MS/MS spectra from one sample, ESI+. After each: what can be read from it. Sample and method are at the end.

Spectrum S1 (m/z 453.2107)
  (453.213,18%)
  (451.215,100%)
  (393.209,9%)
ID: Best ion formula, uncertain: C18H38KO10+. Another ion of the same compound would help confirm this. Much of the strong signal is not assigned to this ion. Eluted at 2.8 min.

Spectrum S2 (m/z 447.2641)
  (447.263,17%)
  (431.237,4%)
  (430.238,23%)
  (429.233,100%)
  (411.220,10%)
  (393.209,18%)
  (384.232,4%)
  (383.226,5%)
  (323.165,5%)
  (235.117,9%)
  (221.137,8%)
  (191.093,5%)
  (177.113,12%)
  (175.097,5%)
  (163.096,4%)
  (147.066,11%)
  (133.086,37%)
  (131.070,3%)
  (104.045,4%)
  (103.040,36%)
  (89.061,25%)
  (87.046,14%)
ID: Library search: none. No confident formula. Fragments with one fitting formula: 103.040 C4H7O3+. Eluted at 2.8 min.

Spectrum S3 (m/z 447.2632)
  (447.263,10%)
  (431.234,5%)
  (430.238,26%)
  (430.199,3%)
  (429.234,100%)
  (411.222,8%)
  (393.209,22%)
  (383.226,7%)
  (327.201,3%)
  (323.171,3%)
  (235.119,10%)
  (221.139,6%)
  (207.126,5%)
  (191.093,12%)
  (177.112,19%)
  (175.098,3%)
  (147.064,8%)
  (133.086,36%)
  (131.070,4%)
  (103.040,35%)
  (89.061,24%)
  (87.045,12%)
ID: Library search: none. No confident formula. Fragments with one fitting formula: 103.040 C4H7O3+, 87.045 C4H7O2+. Eluted at 2.8 min.

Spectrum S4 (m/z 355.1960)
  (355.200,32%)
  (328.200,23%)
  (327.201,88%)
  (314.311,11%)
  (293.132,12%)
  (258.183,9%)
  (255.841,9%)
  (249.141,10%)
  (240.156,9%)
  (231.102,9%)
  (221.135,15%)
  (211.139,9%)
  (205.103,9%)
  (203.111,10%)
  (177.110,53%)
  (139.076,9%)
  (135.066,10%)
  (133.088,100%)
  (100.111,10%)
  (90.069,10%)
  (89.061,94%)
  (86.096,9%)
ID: Best ion formula, uncertain: C15H31O9+. A better scan would help confirm this. Eluted at 2.8 min.

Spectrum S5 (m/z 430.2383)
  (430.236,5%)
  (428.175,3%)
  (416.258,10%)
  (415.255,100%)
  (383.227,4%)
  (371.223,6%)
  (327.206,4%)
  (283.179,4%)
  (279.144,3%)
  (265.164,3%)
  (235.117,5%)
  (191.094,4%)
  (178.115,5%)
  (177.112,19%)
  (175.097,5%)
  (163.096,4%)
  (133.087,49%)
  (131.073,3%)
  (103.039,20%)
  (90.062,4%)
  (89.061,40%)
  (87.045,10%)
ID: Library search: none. No confident formula. Fragments with one fitting formula: 103.039 C4H7O3+, 87.045 C4H7O2+. Eluted at 2.9 min.

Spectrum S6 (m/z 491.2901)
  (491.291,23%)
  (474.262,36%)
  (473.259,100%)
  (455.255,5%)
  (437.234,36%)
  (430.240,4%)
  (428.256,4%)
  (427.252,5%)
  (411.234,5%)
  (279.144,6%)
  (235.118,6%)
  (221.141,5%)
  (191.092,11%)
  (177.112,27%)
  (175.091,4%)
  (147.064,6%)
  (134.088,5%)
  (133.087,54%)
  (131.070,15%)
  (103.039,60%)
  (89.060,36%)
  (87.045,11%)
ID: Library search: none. No confident formula. Fragments with one fitting formula: 131.070 C6H11O3+, 103.039 C4H7O3+, 89.060 C4H9O2+. Commonly read as 89.060 (polyethylene glycol unit), though other structures fit. Eluted at 2.9 min.

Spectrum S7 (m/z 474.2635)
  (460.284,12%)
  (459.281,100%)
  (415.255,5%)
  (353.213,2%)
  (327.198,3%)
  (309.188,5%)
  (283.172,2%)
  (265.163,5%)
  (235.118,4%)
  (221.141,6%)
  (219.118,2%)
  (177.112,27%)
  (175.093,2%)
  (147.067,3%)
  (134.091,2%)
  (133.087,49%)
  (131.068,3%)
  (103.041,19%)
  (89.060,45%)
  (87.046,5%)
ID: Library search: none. No confident formula. Fragments with one fitting formula: 89.060 C4H9O2+. Commonly read as 89.060 (polyethylene glycol unit), though other structures fit. Eluted at 2.9 min.

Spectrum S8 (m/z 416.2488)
  (416.249,59%) precursor
  (401.228,7%)
  (400.223,15%)
  (399.222,100%) C17H35O10+
  (399.145,4%)
  (381.201,4%)
  (379.202,3%)
  (372.230,10%)
  (371.227,68%) C16H35O9+
  (328.186,3%)
  (307.936,3%)
  (300.177,3%)
  (279.997,3%)
  (235.151,3%)
  (223.141,4%)
  (221.137,7%) C10H21O5+
  (205.106,11%) C9H17O5+
  (177.113,19%) C8H17O4+
  (161.085,8%)
  (133.087,30%)
  (90.068,3%)
  (89.060,51%) C4H9O2+
ID: C17H38NO10+; most likely C17H34O10 as [M+NH4]+. No structure assigned. (p = 0.77). Eluted at 3.0 min.
Structure candidates for C17H34O10 [M+NH4]+, most likely first: O=COCCOCCOCCOCCOCCOCCOCCOCCO (in silico) 19%; other 81%

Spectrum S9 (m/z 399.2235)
  (399.219,33%) precursor
  (372.236,6%)
  (371.228,40%) C16H35O9+
  (368.989,5%)
  (367.005,5%)
  (327.198,6%)
  (319.118,5%)
  (312.098,5%)
  (288.116,5%)
  (283.178,11%)
  (280.027,5%)
  (249.133,7%) C11H21O6+
  (247.071,5%)
  (229.944,5%)
  (221.140,11%)
  (205.112,26%)
  (177.112,39%) C8H17O4+
  (177.064,6%)
  (161.121,8%)
  (158.087,5%)
  (133.086,100%)
  (89.061,46%)
ID: Best ion formula, uncertain: C17H35O10+. (p = 0.65). Eluted at 3.0 min.
Structure candidates for C17H34O10 [M+H]+, most likely first: O=C(O)CCOCCOCCOCCOCCOCCOCCOCCO 44%; COC(=O)COCCOCCOCCOCCOCCOCCOCCO 6%; other 50%

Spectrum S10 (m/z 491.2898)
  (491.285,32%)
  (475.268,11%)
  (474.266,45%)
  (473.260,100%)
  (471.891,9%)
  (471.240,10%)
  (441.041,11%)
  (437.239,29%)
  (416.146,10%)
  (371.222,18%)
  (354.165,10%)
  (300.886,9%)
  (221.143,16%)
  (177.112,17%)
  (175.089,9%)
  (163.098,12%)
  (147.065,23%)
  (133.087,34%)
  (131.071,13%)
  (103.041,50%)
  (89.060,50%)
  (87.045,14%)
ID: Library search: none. No confident formula. Fragments with one fitting formula: 89.060 C4H9O2+, 87.045 C4H7O2+. Commonly read as 89.060 (polyethylene glycol unit), though other structures fit. Eluted at 3.0 min.

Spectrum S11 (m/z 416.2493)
  (416.249,47%) precursor
  (400.223,16%)
  (399.223,100%) C17H35O10+
  (399.169,2%)
  (373.228,3%)
  (372.229,10%)
  (371.228,50%) C16H35O9+
  (328.203,2%)
  (327.198,6%)
  (309.191,5%) C14H29O7+
  (283.173,4%)
  (221.138,3%)
  (220.047,3%)
  (206.108,3%)
  (205.109,16%) C12H15NO2+•
  (177.113,33%)
  (161.080,5%) C7H13O4+
  (133.087,33%)
  (117.055,6%)
  (90.062,4%)
  (89.061,30%)
  (87.045,3%)
ID: Best ion formula, uncertain: C17H38NO10+. Another ion of the same compound would help confirm this. (p = 0.75). Eluted at 3.0 min.

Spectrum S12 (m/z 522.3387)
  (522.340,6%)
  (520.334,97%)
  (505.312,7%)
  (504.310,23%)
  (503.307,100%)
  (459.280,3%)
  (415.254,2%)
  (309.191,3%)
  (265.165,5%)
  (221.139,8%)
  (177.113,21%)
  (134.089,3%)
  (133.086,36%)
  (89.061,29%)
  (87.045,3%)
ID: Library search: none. No confident formula. Fragments with one fitting formula: 89.061 C4H9O2+. Commonly read as 89.061 (polyethylene glycol unit), though other structures fit. Eluted at 3.0 min.

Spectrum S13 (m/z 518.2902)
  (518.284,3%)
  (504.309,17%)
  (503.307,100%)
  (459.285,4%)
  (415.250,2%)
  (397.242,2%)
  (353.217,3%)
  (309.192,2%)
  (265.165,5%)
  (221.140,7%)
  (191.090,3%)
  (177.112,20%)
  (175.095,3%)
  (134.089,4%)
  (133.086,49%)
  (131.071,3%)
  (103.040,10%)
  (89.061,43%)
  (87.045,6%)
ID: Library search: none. No confident formula. Fragments with one fitting formula: 89.061 C4H9O2+. Commonly read as 89.061 (polyethylene glycol unit), though other structures fit. Eluted at 3.0 min.

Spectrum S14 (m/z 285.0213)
  (285.020,46%) precursor
  (177.973,2%)
  (158.005,3%)
  (157.015,10%)
  (156.012,100%) C6H6NO2S+ (*S(=O)(=O)c1ccc(N)cc1)
  (149.133,3%)
  (147.037,2%)
  (130.017,6%) C4H5ClN3+ (*Nc1ccc(Cl)nn1)
  (108.046,15%)
  (92.049,10%) C6H6N+ (*c1ccc(N)cc1)
ID: [M+H]+ of C10H9ClN4O2S, probably Sulfachloropyridazine, Nc1ccc(S(=O)(=O)Nc2ccc(Cl)nn2)cc1. Class: Benzene and substituted derivatives. (p = 0.89). Eluted at 3.0 min.
Structure candidates for C10H9ClN4O2S [M+H]+, most likely first: Sulfachloropyridazine, Nc1ccc(S(=O)(=O)Nc2ccc(Cl)nn2)cc1 89%; Sulfaclozine, Nc1ccc(S(=O)(=O)Nc2cncc(Cl)n2)cc1 4%; other 7%

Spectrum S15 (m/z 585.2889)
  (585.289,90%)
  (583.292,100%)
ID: Best ion formula, uncertain: C24H50KO13+. Another ion of the same compound would help confirm this. Eluted at 3.1 min.

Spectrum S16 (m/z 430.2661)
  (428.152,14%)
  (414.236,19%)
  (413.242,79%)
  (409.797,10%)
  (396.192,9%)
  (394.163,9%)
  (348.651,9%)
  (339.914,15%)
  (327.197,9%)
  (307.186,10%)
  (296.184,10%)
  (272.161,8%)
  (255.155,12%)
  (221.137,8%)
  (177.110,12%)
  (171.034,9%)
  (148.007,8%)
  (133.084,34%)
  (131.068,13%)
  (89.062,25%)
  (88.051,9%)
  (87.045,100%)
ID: Best ion formula, uncertain: C18H40NO10+. Another ion of the same compound would help confirm this. Eluted at 3.1 min.

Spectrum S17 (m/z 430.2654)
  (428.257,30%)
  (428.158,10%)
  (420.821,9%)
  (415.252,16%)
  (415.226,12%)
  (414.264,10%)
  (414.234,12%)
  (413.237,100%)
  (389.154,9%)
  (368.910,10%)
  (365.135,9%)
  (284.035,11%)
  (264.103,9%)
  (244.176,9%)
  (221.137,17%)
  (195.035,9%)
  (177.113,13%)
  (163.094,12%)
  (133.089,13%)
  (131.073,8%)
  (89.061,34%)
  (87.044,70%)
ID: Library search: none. No confident formula. Precursor loses NH3 to 413.237. Fragments with one fitting formula: 87.044 C4H7O2+. Eluted at 3.1 min.

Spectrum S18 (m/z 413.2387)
  (413.244,12%)
  (411.234,10%)
  (411.104,9%)
  (399.267,13%)
  (351.123,9%)
  (327.197,8%)
  (316.069,10%)
  (307.142,13%)
  (303.042,10%)
  (273.064,8%)
  (239.127,14%)
  (228.102,18%)
  (222.110,8%)
  (219.126,8%)
  (203.042,9%)
  (177.115,22%)
  (140.070,13%)
  (133.087,34%)
  (103.041,9%)
  (89.059,43%) C4H9O2+
  (87.044,100%) C4H7O2+
  (80.947,8%)
ID: C18H37O10+; most likely C18H36O10 as [M+H]+. No structure assigned. A better scan would help confirm this. (p = 0.75). Eluted at 3.1 min.

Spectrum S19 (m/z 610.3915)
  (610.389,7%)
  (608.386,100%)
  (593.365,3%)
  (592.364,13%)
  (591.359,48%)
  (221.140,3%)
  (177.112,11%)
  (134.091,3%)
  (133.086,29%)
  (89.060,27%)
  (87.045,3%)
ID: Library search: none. No confident formula. Fragments with one fitting formula: 89.060 C4H9O2+. Commonly read as 89.060 (polyethylene glycol unit), though other structures fit. Eluted at 3.2 min.

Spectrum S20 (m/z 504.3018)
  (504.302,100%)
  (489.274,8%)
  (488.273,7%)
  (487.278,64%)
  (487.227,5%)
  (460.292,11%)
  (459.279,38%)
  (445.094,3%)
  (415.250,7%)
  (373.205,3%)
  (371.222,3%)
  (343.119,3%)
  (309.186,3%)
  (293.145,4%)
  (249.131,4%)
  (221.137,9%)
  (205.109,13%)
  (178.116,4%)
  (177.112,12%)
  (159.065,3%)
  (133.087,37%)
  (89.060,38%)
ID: Composition C21H46NO12+; not identified further. Another ion of the same compound would help confirm this. Eluted at 3.2 min.

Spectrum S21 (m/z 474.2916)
  (474.293,43%) precursor
  (472.184,6%)
  (459.266,13%)
  (458.268,20%)
  (457.270,77%)
  (438.896,5%)
  (428.873,6%)
  (395.253,6%)
  (315.116,6%)
  (271.134,5%)
  (219.127,8%)
  (213.024,5%) C5H9O9+
  (177.114,6%)
  (177.062,5%)
  (149.136,5%)
  (143.062,5%)
  (133.085,21%)
  (131.072,6%)
  (119.086,6%) C9H11+
  (89.061,27%)
  (88.049,9%)
  (87.045,100%) C4H7O2+
ID: Best ion formula, uncertain: C20H44NO11+. Another ion of the same compound would help confirm this. (p = 0.73). Eluted at 3.2 min.

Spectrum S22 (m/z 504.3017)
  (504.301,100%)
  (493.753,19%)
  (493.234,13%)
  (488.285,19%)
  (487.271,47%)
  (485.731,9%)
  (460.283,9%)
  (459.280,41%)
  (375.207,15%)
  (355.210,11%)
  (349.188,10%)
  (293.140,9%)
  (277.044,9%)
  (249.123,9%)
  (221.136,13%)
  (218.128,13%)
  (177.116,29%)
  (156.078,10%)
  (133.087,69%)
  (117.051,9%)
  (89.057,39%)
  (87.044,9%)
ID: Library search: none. No confident formula. Precursor loses CH3NO to 459.280. Fragments with one fitting formula: 87.044 C4H7O2+. Eluted at 3.2 min.

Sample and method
Species: Homo sapiens
Acquired on: maXis impact HD
Extract: 90% ethanol-water
Method: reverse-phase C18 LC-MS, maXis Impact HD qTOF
Material: stool (fecal swab)
Project: American Gut Phase 1 - Metabolomics
